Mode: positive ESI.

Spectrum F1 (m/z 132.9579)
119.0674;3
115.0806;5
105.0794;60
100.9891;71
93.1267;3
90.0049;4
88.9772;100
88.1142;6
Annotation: Likely inorganic or metal-containing ion. This scan alone may not settle the call. Confidence 0.65. Eluted at 613 s.

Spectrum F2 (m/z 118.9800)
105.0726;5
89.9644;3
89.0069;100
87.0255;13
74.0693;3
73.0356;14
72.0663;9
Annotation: Likely inorganic or metal-containing ion. This scan alone may not settle the call. Confidence 0.78. Eluted at 613 s.

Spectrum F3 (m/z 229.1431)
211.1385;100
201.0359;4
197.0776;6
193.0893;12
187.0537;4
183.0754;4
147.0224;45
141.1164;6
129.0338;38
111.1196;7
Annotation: Best ion formula, uncertain: C12H21O4+. This scan alone may not settle the call. Some main peaks are unassigned, so the spectrum may be mixed. Eluted at 614 s.

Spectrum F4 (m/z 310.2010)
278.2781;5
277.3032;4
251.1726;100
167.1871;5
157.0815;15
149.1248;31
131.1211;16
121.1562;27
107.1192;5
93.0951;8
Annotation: Best ion formula, uncertain: C15H29NNaO4+. Another ion of the same compound would help confirm this. Some main peaks are unassigned, so the spectrum may be mixed. Eluted at 614 s.

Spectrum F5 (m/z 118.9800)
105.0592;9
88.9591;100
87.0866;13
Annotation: Likely inorganic or metal-containing ion. This scan alone may not settle the call. Confidence 0.78. Eluted at 614 s.

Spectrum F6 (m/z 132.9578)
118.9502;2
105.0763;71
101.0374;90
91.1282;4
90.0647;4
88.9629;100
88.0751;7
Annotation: Likely inorganic or metal-containing ion. This scan alone may not settle the call. Confidence 0.73. Eluted at 614 s.

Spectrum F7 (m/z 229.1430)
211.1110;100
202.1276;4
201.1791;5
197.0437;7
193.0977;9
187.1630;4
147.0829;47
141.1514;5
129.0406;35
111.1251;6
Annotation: Best ion formula, uncertain: C12H21O4+. This scan alone may not settle the call. Some main peaks are unassigned, so the spectrum may be mixed. Eluted at 615 s.

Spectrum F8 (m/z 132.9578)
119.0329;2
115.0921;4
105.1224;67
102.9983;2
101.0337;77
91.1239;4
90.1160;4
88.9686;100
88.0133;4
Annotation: Likely inorganic or metal-containing ion. This scan alone may not settle the call. Confidence 0.72. Eluted at 615 s.

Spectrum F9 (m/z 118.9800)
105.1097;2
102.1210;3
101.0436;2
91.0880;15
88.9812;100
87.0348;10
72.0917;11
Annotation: Likely inorganic or metal-containing ion. This scan alone may not settle the call. Confidence 0.78. Eluted at 615 s.

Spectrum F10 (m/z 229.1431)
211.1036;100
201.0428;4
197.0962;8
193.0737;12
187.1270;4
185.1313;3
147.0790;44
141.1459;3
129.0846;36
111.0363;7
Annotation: Best ion formula, uncertain: C12H21O4+. This scan alone may not settle the call. Some main peaks are unassigned, so the spectrum may be mixed. Eluted at 615 s.

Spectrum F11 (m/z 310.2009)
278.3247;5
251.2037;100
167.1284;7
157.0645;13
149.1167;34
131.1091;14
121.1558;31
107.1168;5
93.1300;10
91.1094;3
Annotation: Best ion formula, uncertain: C15H29NNaO4+. Another ion of the same compound would help confirm this. Some main peaks are unassigned, so the spectrum may be mixed. Eluted at 616 s.

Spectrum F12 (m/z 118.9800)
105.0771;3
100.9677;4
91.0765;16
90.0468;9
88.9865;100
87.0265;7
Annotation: Likely inorganic or metal-containing ion. This scan alone may not settle the call. Confidence 0.78. Eluted at 616 s.

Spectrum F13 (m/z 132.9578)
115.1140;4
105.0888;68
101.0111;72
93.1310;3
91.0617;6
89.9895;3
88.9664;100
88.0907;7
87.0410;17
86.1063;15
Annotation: Likely inorganic or metal-containing ion. This scan alone may not settle the call. Confidence 0.73. Eluted at 616 s.

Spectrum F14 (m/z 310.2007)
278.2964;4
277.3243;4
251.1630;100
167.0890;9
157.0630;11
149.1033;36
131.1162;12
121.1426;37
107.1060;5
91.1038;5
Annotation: Best ion formula, uncertain: C15H29NNaO4+. Another ion of the same compound would help confirm this. Confidence 0.75. Eluted at 616 s.

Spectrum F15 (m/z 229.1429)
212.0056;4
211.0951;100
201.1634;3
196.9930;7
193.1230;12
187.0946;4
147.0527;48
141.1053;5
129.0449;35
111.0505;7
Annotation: Composition C12H21O4+; not identified further. This scan alone may not settle the call. Some main peaks are unassigned, so the spectrum may be mixed. Eluted at 617 s.

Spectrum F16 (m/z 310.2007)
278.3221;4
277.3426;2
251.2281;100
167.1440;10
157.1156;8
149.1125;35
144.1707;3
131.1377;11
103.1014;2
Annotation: Best ion formula, uncertain: C15H29NNaO4+. Another ion of the same compound would help confirm this. Some main peaks are unassigned, so the spectrum may be mixed. Eluted at 617 s.

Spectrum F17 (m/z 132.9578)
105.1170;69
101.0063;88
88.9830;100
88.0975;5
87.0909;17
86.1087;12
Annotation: Likely inorganic or metal-containing ion. This scan alone may not settle the call. Confidence 0.64. Eluted at 617 s.

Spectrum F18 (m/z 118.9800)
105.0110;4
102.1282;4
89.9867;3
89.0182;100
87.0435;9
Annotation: Likely inorganic or metal-containing ion. This scan alone may not settle the call. Confidence 0.78. Eluted at 617 s.

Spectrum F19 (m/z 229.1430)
211.1347;100 (C12H19O3+ (loss of H2O))
201.1159;4
197.1312;6
193.1661;11
187.1318;3
147.0654;44 (C6H11O4+ (loss of C6H10))
141.1243;5
129.0812;38
111.1028;6
83.1064;4
Annotation: Best ion formula, uncertain: C12H21O4+. This scan alone may not settle the call. Confidence 0.83. Eluted at 618 s.

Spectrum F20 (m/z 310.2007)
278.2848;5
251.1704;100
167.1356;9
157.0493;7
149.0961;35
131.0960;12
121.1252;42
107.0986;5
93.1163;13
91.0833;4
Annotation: Best ion formula, uncertain: C15H29NNaO4+. Another ion of the same compound would help confirm this. Some main peaks are unassigned, so the spectrum may be mixed. Eluted at 618 s.

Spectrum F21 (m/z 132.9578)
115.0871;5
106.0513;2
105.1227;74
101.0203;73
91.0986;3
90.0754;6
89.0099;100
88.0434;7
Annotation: Likely inorganic or metal-containing ion. This scan alone may not settle the call. Confidence 0.66. Eluted at 618 s.

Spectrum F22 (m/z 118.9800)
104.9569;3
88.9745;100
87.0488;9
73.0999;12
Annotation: Likely inorganic or metal-containing ion. This scan alone may not settle the call. Confidence 0.78. Eluted at 618 s.

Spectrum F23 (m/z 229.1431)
211.1314;100 (C12H19O3+ (loss of H2O))
201.2276;5
197.0771;7
193.1104;15
187.0823;4
147.0628;41
141.1271;6 (C9H17O+ (loss of C3H4O3))
129.0781;39
111.1021;8
101.0971;4
Annotation: Ion C12H21O4+, likely [M+H]+ of C12H20O4; structure open. Confidence 0.71. Eluted at 619 s.

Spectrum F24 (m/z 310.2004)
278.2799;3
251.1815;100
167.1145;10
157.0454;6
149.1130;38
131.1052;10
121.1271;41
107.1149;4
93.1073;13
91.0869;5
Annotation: Best ion formula, uncertain: C15H29NNaO4+. Another ion of the same compound would help confirm this. Some main peaks are unassigned, so the spectrum may be mixed. Eluted at 619 s.

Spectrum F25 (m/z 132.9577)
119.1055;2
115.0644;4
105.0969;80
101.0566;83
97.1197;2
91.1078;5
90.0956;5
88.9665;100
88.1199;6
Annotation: Likely inorganic or metal-containing ion. This scan alone may not settle the call. Confidence 0.71. Eluted at 619 s.

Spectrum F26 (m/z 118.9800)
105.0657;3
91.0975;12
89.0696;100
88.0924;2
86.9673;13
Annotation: Likely inorganic or metal-containing ion. This scan alone may not settle the call. Confidence 0.78. Eluted at 619 s.

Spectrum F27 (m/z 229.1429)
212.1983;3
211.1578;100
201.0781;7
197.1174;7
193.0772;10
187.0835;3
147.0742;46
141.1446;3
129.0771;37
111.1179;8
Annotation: Best ion formula, uncertain: C12H21O4+. This scan alone may not settle the call. Some main peaks are unassigned, so the spectrum may be mixed. Eluted at 620 s.

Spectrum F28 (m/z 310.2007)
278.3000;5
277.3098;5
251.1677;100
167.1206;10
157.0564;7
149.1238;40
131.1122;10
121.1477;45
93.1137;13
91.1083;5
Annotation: Best ion formula, uncertain: C15H29NNaO4+. Another ion of the same compound would help confirm this. Some main peaks are unassigned, so the spectrum may be mixed. Eluted at 620 s.

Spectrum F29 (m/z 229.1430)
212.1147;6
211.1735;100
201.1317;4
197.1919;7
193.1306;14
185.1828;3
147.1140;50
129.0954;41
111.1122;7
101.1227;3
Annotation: Best ion formula, uncertain: C12H21O4+. This scan alone may not settle the call. Some main peaks are unassigned, so the spectrum may be mixed. Eluted at 620 s.

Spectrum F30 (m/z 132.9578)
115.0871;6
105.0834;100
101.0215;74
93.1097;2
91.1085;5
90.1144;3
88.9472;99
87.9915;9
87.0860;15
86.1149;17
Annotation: Likely inorganic or metal-containing ion. This scan alone may not settle the call. Confidence 0.65. Eluted at 620 s.

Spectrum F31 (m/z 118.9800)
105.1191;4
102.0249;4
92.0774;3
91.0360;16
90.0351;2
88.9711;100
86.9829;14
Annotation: Likely inorganic or metal-containing ion. This scan alone may not settle the call. Confidence 0.78. Eluted at 621 s.

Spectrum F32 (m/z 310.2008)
278.2612;6
277.3043;5
251.1649;100 (C15H23O3+ (loss of H6NNaO))
167.0885;10
156.9960;5
149.0880;39
131.0946;9
121.0890;41
93.1102;15
91.0741;4 (C4H11O2+)
Annotation: Ion C15H29NNaO4+, likely [M+Na]+ of C15H29NO4; structure open. Another ion of the same compound would help confirm this. Confidence 0.71. Eluted at 621 s.

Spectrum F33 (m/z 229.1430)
212.0727;5
211.1319;100 (C12H19O3+ (loss of H2O))
201.1717;4
197.0329;4
193.1133;13
147.0502;46
129.0405;38
111.1010;9
101.0695;4
83.0809;5
Annotation: Ion C12H21O4+, likely [M+H]+ of C12H20O4; structure open. This scan alone may not settle the call. Confidence 0.72. Eluted at 621 s.

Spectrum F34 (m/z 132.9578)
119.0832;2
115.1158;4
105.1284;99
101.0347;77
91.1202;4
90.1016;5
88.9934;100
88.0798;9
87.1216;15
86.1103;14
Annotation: Likely inorganic or metal-containing ion. This scan alone may not settle the call. Confidence 0.56. Eluted at 622 s.

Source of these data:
Species: Homo sapiens
Acquired on: LTQ Orbitrap Velos (Thermo Scientific)
Study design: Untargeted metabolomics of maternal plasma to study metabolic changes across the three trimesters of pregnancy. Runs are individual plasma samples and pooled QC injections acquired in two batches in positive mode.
Material: maternal plasma
Data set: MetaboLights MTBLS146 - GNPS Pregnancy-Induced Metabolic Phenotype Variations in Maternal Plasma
